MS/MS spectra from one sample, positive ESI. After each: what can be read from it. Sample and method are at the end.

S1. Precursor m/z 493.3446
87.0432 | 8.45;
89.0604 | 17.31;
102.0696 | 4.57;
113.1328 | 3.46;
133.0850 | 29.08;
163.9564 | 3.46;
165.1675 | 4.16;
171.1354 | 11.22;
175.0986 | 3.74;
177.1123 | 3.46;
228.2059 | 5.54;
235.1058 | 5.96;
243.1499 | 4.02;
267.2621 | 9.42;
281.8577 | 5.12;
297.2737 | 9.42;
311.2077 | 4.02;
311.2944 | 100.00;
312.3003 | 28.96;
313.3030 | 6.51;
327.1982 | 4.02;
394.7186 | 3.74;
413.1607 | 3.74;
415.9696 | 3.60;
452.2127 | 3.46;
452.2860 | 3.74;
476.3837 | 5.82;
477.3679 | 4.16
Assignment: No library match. No confident formula. By mass alone: 89.0604 C4H9O2+, 87.0432 C4H7O2+. Elutes at 7.9 min.

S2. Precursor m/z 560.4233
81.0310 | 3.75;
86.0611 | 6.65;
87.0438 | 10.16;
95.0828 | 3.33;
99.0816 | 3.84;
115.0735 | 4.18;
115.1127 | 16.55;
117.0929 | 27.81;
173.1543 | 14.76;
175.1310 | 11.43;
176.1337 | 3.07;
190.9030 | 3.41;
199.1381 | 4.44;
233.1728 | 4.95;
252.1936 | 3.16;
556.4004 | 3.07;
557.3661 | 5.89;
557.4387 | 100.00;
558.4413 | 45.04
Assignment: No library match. No confident formula. By mass alone: 173.1543 C10H21O2+, 87.0438 C4H7O2+. Elutes at 8.5 min.

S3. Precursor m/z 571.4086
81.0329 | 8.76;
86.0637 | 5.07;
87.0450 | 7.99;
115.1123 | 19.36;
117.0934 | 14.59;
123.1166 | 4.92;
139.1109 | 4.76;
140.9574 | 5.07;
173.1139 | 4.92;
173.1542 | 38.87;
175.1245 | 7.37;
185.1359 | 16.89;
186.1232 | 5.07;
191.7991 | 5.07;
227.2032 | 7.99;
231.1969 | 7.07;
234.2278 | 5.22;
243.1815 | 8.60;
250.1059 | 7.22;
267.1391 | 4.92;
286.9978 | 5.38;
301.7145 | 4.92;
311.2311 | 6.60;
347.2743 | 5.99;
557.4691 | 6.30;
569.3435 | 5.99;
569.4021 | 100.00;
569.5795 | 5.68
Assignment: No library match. No confident formula. By mass alone: 173.1542 C10H21O2+, 115.1123 C7H15O+. Elutes at 8.6 min.

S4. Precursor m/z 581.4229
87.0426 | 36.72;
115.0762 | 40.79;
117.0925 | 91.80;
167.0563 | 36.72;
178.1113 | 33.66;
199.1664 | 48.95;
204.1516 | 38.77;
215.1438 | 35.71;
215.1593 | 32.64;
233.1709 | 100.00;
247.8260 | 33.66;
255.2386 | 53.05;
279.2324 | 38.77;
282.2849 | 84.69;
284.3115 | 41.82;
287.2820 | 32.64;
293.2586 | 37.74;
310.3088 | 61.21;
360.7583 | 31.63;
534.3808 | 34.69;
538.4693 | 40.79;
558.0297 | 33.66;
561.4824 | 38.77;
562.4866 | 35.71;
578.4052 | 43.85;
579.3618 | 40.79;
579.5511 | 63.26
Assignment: Tentative composition C30H61O10+. A better scan would help confirm this. Elutes at 9.1 min.

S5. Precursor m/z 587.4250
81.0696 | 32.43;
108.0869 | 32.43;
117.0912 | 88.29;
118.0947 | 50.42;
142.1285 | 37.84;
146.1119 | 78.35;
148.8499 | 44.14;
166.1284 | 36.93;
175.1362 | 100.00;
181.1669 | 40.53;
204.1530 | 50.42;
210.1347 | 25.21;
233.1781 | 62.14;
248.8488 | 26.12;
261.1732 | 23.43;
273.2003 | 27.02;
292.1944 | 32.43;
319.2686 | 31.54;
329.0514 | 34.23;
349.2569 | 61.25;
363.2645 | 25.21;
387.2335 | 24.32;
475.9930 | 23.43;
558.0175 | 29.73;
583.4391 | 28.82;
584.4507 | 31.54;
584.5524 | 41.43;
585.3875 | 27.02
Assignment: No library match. No confident formula. By mass alone: 117.0912 C6H13O2+, 81.0696 C6H9+. Elutes at 9.3 min.

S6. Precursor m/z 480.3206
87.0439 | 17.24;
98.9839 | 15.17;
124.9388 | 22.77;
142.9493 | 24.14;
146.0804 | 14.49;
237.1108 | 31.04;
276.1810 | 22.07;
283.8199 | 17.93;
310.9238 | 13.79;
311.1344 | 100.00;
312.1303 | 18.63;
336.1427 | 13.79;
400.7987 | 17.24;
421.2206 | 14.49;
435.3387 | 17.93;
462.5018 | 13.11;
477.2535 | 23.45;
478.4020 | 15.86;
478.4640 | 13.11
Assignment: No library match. No confident formula. By mass alone: 146.0804 C6H12NO3+, 87.0439 C4H7O2+. Elutes at 10.1 min.

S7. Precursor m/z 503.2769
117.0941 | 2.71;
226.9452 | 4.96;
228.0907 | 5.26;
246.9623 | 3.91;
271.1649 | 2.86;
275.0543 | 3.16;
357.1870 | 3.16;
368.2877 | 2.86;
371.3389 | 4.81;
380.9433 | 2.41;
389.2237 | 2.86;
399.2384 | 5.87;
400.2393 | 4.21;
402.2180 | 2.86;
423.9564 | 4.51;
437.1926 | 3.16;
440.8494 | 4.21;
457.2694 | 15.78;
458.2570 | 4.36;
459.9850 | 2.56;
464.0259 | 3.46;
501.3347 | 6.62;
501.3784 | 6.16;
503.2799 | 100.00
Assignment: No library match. No confident formula. Losses from the precursor: CH3NO to 458.2570, CH2O2 to 457.2694. Elutes at 10.5 min.

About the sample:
Source: Homo sapiens
Instrument: maXis impact HD
Material: stool (fecal swab)
Method: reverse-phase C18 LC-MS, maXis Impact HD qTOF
Extract: 90% ethanol-water
Project: American Gut Phase 1 - Metabolomics
Tags: human, stool, fecal, metabolome
